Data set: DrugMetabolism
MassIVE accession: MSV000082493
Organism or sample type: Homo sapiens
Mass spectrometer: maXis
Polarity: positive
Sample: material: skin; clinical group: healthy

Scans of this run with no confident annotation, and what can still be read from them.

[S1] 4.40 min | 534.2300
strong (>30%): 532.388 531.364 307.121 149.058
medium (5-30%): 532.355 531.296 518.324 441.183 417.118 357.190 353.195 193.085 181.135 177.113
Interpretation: The ion is C27H36NO10+. This scan alone may not settle the call.

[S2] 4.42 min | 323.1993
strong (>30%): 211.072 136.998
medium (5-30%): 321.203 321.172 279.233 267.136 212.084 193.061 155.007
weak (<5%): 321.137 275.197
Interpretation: Neutral losses: C4H8 to 267.136. Likely formula C15H31O5P ([M+H]+, ion C15H32O5P+). This scan alone may not settle the call.

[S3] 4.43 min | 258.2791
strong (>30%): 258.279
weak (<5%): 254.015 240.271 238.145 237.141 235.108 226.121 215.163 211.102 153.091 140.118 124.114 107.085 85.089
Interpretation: Best ion formula, uncertain: C16H36NO+. This scan alone may not settle the call.

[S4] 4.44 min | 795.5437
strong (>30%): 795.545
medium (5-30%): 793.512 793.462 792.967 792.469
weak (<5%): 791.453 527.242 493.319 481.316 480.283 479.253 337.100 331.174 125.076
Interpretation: Best ion formula, uncertain: C39H80NaO14+. This ion alone may not settle the call.

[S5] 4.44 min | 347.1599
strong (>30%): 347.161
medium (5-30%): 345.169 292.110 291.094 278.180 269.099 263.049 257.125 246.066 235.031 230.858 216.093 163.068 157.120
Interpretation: Neutral losses: C4H8 to 291.094. Best ion formula, uncertain: C14H29NaO6P+. This scan alone may not settle the call.

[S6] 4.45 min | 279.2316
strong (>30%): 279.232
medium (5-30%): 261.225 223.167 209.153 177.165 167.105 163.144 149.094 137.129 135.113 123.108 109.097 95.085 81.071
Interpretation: Neutral losses: C4H8 to 223.167. Assigned ions: 223.167 C14H23O2+, 209.153 C13H21O2+, 149.094 C10H13O+, 95.085 C7H11+. The ion is C18H31O2+.

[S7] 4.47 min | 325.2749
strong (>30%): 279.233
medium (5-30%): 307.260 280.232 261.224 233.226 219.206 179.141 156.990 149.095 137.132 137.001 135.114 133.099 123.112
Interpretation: Neutral losses: C2H6O to 279.233. Main product ions: 279.233 C18H31O2+, 233.226 C17H29+. Best ion formula, uncertain: C20H37O3+.

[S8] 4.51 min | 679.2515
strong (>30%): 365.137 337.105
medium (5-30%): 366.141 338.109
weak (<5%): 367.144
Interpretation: Best ion formula, uncertain: C38H40NaO10+. This ion alone may not settle the call.

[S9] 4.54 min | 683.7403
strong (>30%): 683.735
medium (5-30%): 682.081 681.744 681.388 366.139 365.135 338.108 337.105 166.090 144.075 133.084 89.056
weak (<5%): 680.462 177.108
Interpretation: Low-mass fragments fit 144.075 C5H10N3O2+. No confident formula. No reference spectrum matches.

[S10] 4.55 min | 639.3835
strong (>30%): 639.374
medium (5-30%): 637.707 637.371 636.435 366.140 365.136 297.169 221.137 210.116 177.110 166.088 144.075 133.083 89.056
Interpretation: Low-mass fragments fit 144.075 C5H10N3O2+. No confident formula. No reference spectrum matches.

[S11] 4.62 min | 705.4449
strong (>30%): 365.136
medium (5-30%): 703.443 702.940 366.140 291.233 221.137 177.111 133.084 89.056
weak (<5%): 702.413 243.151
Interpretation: Fragment formulas: 365.136 C22H21O5+, 177.111 C8H17O4+, 133.084 C6H13O3+. Best ion formula, uncertain: C36H65O13+.
Ranked candidates for C36H64O13 [M+H]+: CC(C)(C)CC(C)(C)c1ccc(OCCOCCOCCOCCOCCOCCOCCOCCOCCOCCOCC(=O)O)cc1, p=10%; CCCCCCCCCc1ccc(OCCOCCOCCOCCOCCOCCOCCOCCOCCOCCOC(=O)O)cc1 (in silico), p=8%; not listed, p=82%

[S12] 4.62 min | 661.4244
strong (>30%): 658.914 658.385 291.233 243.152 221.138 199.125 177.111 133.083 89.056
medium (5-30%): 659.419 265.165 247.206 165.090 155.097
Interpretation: No confident formula. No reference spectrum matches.

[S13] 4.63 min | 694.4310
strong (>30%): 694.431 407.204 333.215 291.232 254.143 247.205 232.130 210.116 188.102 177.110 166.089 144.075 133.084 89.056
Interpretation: Low-mass fragments fit 144.075 C5H10N3O2+. No confident formula. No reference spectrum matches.

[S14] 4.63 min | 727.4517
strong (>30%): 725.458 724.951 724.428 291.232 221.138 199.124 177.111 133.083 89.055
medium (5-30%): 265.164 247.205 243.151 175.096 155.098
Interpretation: Best ion formula, uncertain: C37H68NaO12+. The call may need more than this one scan.

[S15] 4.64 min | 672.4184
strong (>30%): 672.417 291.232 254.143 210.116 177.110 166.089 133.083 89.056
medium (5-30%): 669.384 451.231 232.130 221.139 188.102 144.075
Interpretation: Low-mass fragments fit 144.075 C5H10N3O2+. No confident formula. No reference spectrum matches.

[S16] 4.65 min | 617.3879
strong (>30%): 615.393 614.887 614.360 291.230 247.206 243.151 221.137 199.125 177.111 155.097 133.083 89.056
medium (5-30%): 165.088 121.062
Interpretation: No confident formula. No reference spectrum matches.

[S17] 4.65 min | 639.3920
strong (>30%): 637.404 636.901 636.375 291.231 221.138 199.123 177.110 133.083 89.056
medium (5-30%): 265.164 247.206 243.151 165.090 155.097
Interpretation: No confident formula. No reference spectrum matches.

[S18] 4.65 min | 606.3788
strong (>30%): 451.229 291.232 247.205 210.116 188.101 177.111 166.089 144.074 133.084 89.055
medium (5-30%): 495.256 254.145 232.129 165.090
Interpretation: Low-mass fragments fit 144.074 C5H10N3O2+. No confident formula. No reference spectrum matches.

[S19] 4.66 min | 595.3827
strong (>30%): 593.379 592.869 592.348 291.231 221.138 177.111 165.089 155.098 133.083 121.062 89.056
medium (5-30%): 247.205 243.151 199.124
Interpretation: Fragment formulas: 247.205 C17H27O+, 121.062 C6H10NaO+. Likely formula C31H56O9 ([M+Na]+, ion C31H56NaO9+).

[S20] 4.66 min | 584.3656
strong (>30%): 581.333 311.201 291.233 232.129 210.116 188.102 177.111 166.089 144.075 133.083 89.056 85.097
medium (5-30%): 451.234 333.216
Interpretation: Low-mass fragments fit 144.075 C5H10N3O2+. No confident formula. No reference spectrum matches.

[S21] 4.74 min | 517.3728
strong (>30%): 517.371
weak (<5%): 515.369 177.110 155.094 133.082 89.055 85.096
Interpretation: Best ion formula, uncertain: C26H54NaO8+. This scan alone may not settle the call.

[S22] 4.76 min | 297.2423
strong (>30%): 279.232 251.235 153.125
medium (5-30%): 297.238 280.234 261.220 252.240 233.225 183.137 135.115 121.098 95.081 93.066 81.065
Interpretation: Neutral losses: H2O to 279.232, 2 H2O to 261.220, CH2O2 to 251.235, CH2O2 + H2O to 233.225. Main product ions: 279.232 C18H31O2+, 251.235 C17H31O+. Likely formula C18H32O3 ([M+H]+, ion C18H33O3+).

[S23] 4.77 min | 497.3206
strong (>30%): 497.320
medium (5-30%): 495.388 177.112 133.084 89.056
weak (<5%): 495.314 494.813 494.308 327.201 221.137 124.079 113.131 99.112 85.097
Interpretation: Low-mass fragments fit 113.131 C8H17+. No confident formula. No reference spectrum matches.

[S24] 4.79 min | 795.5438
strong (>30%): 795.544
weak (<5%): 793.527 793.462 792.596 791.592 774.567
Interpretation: Best ion formula, uncertain: C39H80NaO14+. This ion alone may not settle the call.

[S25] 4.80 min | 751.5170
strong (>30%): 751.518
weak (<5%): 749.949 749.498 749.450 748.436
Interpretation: The ion is C37H76NaO13+. This ion alone may not settle the call.

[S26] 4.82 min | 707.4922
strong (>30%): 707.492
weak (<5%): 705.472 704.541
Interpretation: The ion is C35H72NaO12+. This ion alone may not settle the call.

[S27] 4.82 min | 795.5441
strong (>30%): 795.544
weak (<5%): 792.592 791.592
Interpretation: Best ion formula, uncertain: C39H80NaO14+. This ion alone may not settle the call.

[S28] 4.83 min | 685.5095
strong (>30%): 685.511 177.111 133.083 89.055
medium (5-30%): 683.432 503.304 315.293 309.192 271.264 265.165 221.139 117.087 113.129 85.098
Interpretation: Best ion formula, uncertain: C35H73O12+. This scan alone may not settle the call.

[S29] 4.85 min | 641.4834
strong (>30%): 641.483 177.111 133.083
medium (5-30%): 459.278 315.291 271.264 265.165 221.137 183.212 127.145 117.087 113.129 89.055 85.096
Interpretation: Peaks explained: 459.278 C20H43O11+, 177.111 C8H17O4+. The ion is C33H69O11+.
